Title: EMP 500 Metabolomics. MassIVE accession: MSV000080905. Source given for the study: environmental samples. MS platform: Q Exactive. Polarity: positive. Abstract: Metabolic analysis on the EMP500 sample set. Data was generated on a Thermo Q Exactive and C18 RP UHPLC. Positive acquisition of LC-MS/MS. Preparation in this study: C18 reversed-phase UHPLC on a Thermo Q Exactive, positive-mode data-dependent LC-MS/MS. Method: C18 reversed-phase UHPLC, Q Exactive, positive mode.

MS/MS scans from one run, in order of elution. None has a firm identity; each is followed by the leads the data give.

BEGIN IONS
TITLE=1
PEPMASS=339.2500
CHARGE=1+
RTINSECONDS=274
321.242 999 C20H33O3+ loss of H2O
291.195 182 C18H27O3+ loss of C2H8O
81.070 128 C6H9+
95.086 119 C7H11+
322.245 107
125.096 101 C8H13O+
71.086 96 C5H11+
85.065 93 C5H9O+
67.055 91 C5H7+
93.070 85 C7H9+
83.049 84 C5H7O+
109.101 83 C8H13+
273.184 83 C18H25O2+ loss of C2H10O2
107.086 80 C8H11+
69.070 76 C5H9+
57.070 74 C4H9+
133.101 71 C10H13+
99.080 70 C6H11O+
135.117 63 C10H15+
151.112 61 C10H15O+
55.055 60 C4H7+
303.230 60 C20H31O2+ loss of 2 H2O
79.054 55 C6H7+
207.138 54 C13H19O2+
83.086 48 C6H11+
245.190 48 C17H25O+ loss of C3H10O3
55.018 47 C3H3O+
137.096 47 C9H13O+
END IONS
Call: Likely formula C20H34O4 ([M+H]+, ion C20H35O4+).

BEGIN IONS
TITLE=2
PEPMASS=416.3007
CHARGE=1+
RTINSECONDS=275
95.086 999 C7H11+
119.086 493 C9H11+
81.070 476 C6H9+
109.101 471 C8H13+
83.086 459 C6H11+
93.070 437 C7H9+
137.096 437 C9H13O+
123.080 413 C8H11O+
81.034 386 C5H5O+
179.107 365 C11H15O2+
67.055 344 C5H7+
95.049 330 C6H7O+
349.237 303 C21H33O4+ loss of CH9NO2
69.070 301 C5H9+
133.101 300 C10H13+
79.054 274 C6H7+
107.085 256 C8H11+
121.101 256 C9H13+
139.112 251 C9H15O+
125.096 250 C8H13O+
131.085 244 C10H11+
181.122 243 C11H17O2+
113.096 234 C7H13O+
71.049 232 C4H7O+
97.101 225 C7H13+
187.134 222 C10H19O3+
55.055 209 C4H7+
135.081 206 C9H11O+
END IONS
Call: Likely formula C22H38O6 ([M+NH4]+, ion C22H42NO6+).

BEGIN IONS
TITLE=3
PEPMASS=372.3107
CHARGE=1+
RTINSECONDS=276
95.086 999 C7H11+
81.070 767 C6H9+
93.070 623 C7H9+
121.065 599 C8H9O+
69.070 576 C5H9+
67.054 505 C5H7+
109.101 497 C8H13+
121.101 465 C9H13+
133.101 424 C10H13+
107.085 396 C8H11+
83.086 393 C6H11+
71.086 366 C5H11+
79.054 364 C6H7+
97.101 360 C7H13+
291.195 350
111.081 349 C7H11O+
123.080 342 C8H11O+
135.080 330 C9H11O+
135.117 312 C10H15+
147.117 300 C11H15+
125.096 296 C8H13O+
277.216 292 C18H29O2+ loss of C3H13NO2
139.076 290 C8H11O2+
149.133 270 C11H17+
137.096 269 C9H13O+
305.211 262
119.086 258 C9H11+
105.070 254 C8H9+
END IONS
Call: Likely formula C21H38O4 ([M+NH4]+, ion C21H42NO4+).

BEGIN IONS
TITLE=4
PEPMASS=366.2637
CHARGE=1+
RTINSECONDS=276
142.159 999 C9H20N+
184.170 219 C11H22NO+
366.265 140 precursor
69.070 52 C5H9+
349.273 48
143.163 45
348.290 38
83.086 34
81.070 22
275.200 22
95.086 20
END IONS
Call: Best ion formula, uncertain: C21H36NO4+. This ion alone may not settle the call.

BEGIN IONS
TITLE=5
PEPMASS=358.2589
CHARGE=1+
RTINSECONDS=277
95.086 999 C7H11+
193.122 798 C12H17O2+
81.070 578 C6H9+
109.101 524 C8H13+
67.055 511 C5H7+
121.101 446 C9H13+
107.086 444 C8H11+
291.196 433 C18H27O3+ loss of CH9NO2
139.112 429 C9H15O+
125.096 424 C8H13O+
93.070 416 C7H9+
119.085 382 C9H11+
71.086 378 C5H11+
135.117 337 C10H15+
145.101 333 C11H13+
163.112 332 C11H15O+
97.101 330 C7H13+
83.086 317 C6H11+
69.070 305 C5H9+
137.096 283 C9H13O+
81.034 261 C5H5O+
79.054 250 C6H7+
55.055 234 C4H7+
99.080 227 C6H11O+
133.101 221 C10H13+
83.049 219 C5H7O+
131.086 216 C10H11+
111.080 213 C7H11O+
END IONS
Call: Best ion formula, uncertain: C19H36NO5+.

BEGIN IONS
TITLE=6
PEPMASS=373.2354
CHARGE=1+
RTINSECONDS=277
373.236 999 precursor
95.086 174 C7H11+
81.070 141 C6H9+
73.065 128 C4H9O+
80.948 113
109.101 104 C8H13+
133.101 93 C10H13+
67.055 88 C5H7+
137.096 83 C9H13O+
93.070 83 C7H9+
71.049 82 C4H7O+
119.085 78 C9H11+
97.101 75 C7H13+
83.086 74 C6H11+
55.055 69 C4H7+
107.086 65 C8H11+
203.128 64 C10H19O4+
99.080 62 C6H11O+
69.070 61 C5H9+
121.101 59 C9H13+
125.096 57 C8H13O+
147.117 55 C11H15+
135.080 49 C9H11O+
71.086 49 C5H11+
131.086 47 C10H11+
79.054 45 C6H7+
91.054 44 C7H7+
105.070 44 C8H9+
END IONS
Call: Best ion formula, uncertain: C21H34NaO4+. This ion alone may not settle the call.

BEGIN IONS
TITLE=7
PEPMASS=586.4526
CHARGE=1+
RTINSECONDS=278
89.060 999 C4H9O2+
133.086 569 C6H13O3+
57.070 254 C4H9+
71.086 204 C5H11+
85.101 179 C6H13+
177.112 164 C8H17O4+
73.065 71 C4H9O+
87.044 64 C4H7O2+
447.347 53
221.138 43 C10H21O5+
97.101 42 C7H13+
415.254 41 C18H39O10+
117.091 41 C6H13O2+
109.101 39
81.070 39
287.257 38
243.233 37
95.086 35
155.179 31
569.428 30
67.055 30
83.086 30
99.117 27
107.086 27
101.071 26
69.070 24
107.070 24
125.096 23
END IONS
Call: Tentatively CCCCCCCCCCCOCCOCCOCCOCCOCCOCCOCCOCCOCCO or a related isomer (C29H60O10, [M+NH4]+). Likely class: Organooxygen compounds.
Ranked candidates for C29H60O10 [M+NH4]+: CCCCCCCCCCCOCCOCCOCCOCCOCCOCCOCCOCCOCCO: 61% | not listed: 39%

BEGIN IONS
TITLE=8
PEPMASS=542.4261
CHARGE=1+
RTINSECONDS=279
89.060 999 C4H9O2+
133.086 565 C6H13O3+
57.070 230 C4H9+
71.086 225 C5H11+
85.101 202 C6H13+
177.112 178 C8H17O4+
293.211 162 C18H29O3+
95.086 147 C7H11+
371.227 80 C16H35O9+
215.128 75 C11H19O4+
447.345 58
97.101 53 C7H13+
73.065 53 C4H9O+
525.402 50 C27H57O9+ loss of NH3
87.044 47 C4H7O2+
117.091 46 C6H13O2+
81.070 45 C6H9+
109.101 41 C8H13+
67.055 39
107.086 38
243.232 37
99.117 34
155.180 34
507.332 32
93.070 32
83.086 32
221.139 29
59.061 28
END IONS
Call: Tentatively CCCCCCCCCCCOCCOCCOCCOCCOCCOCCOCCOCCO or a related isomer (C27H56O9, [M+NH4]+).
Ranked candidates for C27H56O9 [M+NH4]+: CCCCCCCCCCCOCCOCCOCCOCCOCCOCCOCCOCCO: 42% | not listed: 58%

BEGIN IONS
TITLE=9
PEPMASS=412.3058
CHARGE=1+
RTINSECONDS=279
89.060 999
133.086 429
59.061 368
95.086 367 C7H11+
125.096 281 C8H13O+
109.101 281 C8H13+
240.153 269
69.070 269 C5H9+
90.063 261
80.948 259
57.070 256 C4H9+
239.149 253
81.070 241 C6H9+
71.086 239 C5H11+
121.101 238 C9H13+
353.265 238
107.086 194 C8H11+
93.070 189 C7H9+
147.117 188 C11H15+
74.097 169 C4H12N+
79.055 161 C6H7+
149.132 159 C11H17+
85.101 158 C6H13+
97.101 156 C7H13+
134.089 155
133.102 152 C10H13+
83.086 128 C6H11+
95.049 126 C6H7O+
END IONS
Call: Best ion formula, uncertain: C23H42NO5+.
Ranked candidates for C23H38O5 [M+NH4]+: Gemeprost, CCCCC(C)(C)C(O)C=CC1C(O)CC(=O)C1CCCCC=CC(=O)OC: 11% | not listed: 89%

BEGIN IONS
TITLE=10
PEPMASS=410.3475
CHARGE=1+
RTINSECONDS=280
89.060 999
133.086 585
239.149 321 C10H23O6+
57.070 236 C4H9+
71.086 202 C5H11+
85.101 166 C6H13+
393.322 165 C21H45O6+ loss of NH3
177.112 113
151.096 61 C6H15O4+
392.280 45
346.274 44
81.070 41 C6H9+
69.070 37
95.085 35
97.101 33
73.065 30
195.122 28
83.086 28
93.070 25
59.061 24
109.101 24
107.070 23
121.101 23
107.086 22
347.277 21
99.080 21
END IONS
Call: Tentatively 2-[2-[2-[2-(2-undecoxyethoxy)ethoxy]ethoxy]ethoxy]ethanol, CCCCCCCCCCCOCCOCCOCCOCCOCCO or a related isomer (C21H44O6, [M+NH4]+). Likely class: Organooxygen compounds.
Ranked candidates for C21H44O6 [M+NH4]+: 2-[2-[2-[2-(2-undecoxyethoxy)ethoxy]ethoxy]ethoxy]ethanol, CCCCCCCCCCCOCCOCCOCCOCCOCCO: 56% | CC(C)CCCCCCCCOCCOCCOCCOCCOCCO: 6% | CCCCCCCC(C)CCOCCOCCOCCOCCOCCO: 5% | CCC(C)CCCCCCCOCCOCCOCCOCCOCCO: 5% | not listed: 28%

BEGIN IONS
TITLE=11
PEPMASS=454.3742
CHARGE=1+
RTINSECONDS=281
89.060 999 C4H9O2+
133.086 614 C6H13O3+
283.174 317 C12H27O7+
57.070 247 C4H9+
71.086 245 C5H11+
59.050 219 C3H7O+
85.101 212 C6H13+
95.086 208 C7H11+
107.085 193 C8H11+
81.070 166 C6H9+
177.112 156 C8H17O4+
109.101 156 C8H13+
437.351 127
93.070 117 C7H9+
121.101 114 C9H13+
69.070 113 C5H9+
67.055 108 C5H7+
159.117 106 C12H15+
101.071 103
135.117 100 C10H15+
447.348 96
97.101 92 C7H13+
119.086 89 C9H11+
147.117 82 C11H15+
295.226 81
133.101 77 C10H13+
97.065 76 C6H9O+
109.065 76 C7H9O+
END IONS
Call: Best ion formula, uncertain: C23H52NO7+.
Ranked candidates for C23H48O7 [M+NH4]+: CCCCCCCCCCCOCCOCCOCCOCCOCCOCCO: 38% | not listed: 62%

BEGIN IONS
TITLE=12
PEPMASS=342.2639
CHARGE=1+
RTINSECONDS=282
293.211 999 C18H29O3+ loss of CH7NO
193.122 180
71.086 107 C5H11+
99.080 86 C6H11O+
125.096 86 C8H13O+
294.214 85
97.101 68 C7H13+
275.200 61 C18H27O2+ loss of CH9NO2
307.226 59 C19H31O3+ loss of H2O + NH3
83.086 58 C6H11+
107.086 53 C8H11+
67.055 52 C5H7+
81.070 52 C6H9+
95.086 45 C7H11+
194.126 40
93.070 39
55.055 37
81.034 35
109.101 34
79.054 32
291.195 31
83.049 30
95.049 30
133.101 28
139.112 27
151.112 26
69.070 25
135.080 25
END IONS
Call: A weak lead: FA 18:3;O2 methyl ester, C19H32O4, [M+NH4]+.

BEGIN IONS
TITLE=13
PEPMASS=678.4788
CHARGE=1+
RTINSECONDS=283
89.060 999 C4H9O2+
133.086 645 C6H13O3+
71.086 369 C5H11+
291.231 249 C19H31O2+
85.101 227 C6H13+
87.044 220 C4H7O2+
247.205 210 C17H27O+
177.112 170 C8H17O4+
57.070 158 C4H9+
121.065 155 C8H9O+
147.080 108 C10H11O+
165.091 103 C10H13O2+
131.071 70 C6H11O3+
447.348 68
335.257 49 C21H35O3+
163.112 47 C11H15O+
149.096 39
135.080 39
93.070 35
273.221 33
175.097 33
292.235 33
91.054 28
191.107 28
209.117 28
95.086 27
119.085 26
107.049 25
END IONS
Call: Tentatively CCCCCCCCCc1ccc(OCCOCCOCCOCCOCCOCCOCCOCCOCCOCCO)cc1 or a related isomer (C35H64O11, [M+NH4]+).
Ranked candidates for C35H64O11 [M+NH4]+: CCCCCCCCCc1ccc(OCCOCCOCCOCCOCCOCCOCCOCCOCCOCCO)cc1: 17% | CCCCCCC(C)(C)c1ccc(OCCOCCOCCOCCOCCOCCOCCOCCOCCOCCO)cc1: 14% | CC(C)CC(C)CC(C)c1ccc(OCCOCCOCCOCCOCCOCCOCCOCCOCCOCCO)cc1: 6% | not listed: 63%

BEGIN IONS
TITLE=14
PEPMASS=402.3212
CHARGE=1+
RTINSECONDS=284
221.154 999 C14H21O2+
139.112 761 C9H15O+
253.180 583
171.138 508 C10H19O2+
95.086 313 C7H11+
81.070 241 C6H9+
201.148 222 C11H21O3+
215.164 217 C12H23O3+
183.138 195 C11H19O2+
69.070 183 C5H9+
93.070 174 C7H9+
147.117 171 C11H15+
121.101 166 C9H13+
165.127 165 C11H17O+
85.065 164 C5H9O+
67.055 140 C5H7+
83.086 131 C6H11+
175.148 128 C13H19+
81.034 128 C5H5O+
335.257 123 C21H35O3+ loss of CH9NO2
71.086 123 C5H11+
119.086 120 C9H11+
99.080 111 C6H11O+
107.086 110 C8H11+
79.054 108 C6H7+
135.117 102 C10H15+
109.101 96 C8H13+
83.049 95 C5H7O+
END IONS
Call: Best ion formula, uncertain: C22H44NO5+.

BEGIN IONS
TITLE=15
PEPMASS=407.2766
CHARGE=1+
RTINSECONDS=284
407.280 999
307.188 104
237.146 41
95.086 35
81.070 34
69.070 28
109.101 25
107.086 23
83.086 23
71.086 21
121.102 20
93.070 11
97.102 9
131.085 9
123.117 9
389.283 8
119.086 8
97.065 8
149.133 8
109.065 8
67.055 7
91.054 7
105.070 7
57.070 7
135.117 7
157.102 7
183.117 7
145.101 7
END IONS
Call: Small ions: 157.102 C12H13+, 149.133 C11H17+, 145.101 C11H13+, 135.117 C10H15+, 131.085 C10H11+, 123.117 C9H15+, 121.102 C9H13+, 119.086 C9H11+, 109.101 C8H13+, 109.065 C7H9O+, 107.086 C8H11+, 105.070 C8H9+, 97.102 C7H13+, 95.086 C7H11+, 93.070 C7H9+, 91.054 C7H7+, 83.086 C6H11+, 81.070 C6H9+, 71.086 C5H11+, 69.070 C5H9+, 67.055 C5H7+, 57.070 C4H9+. Ranked ion formulas (unconfirmed): C22H40NaO5+ (score 0.08, explains 97%). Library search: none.
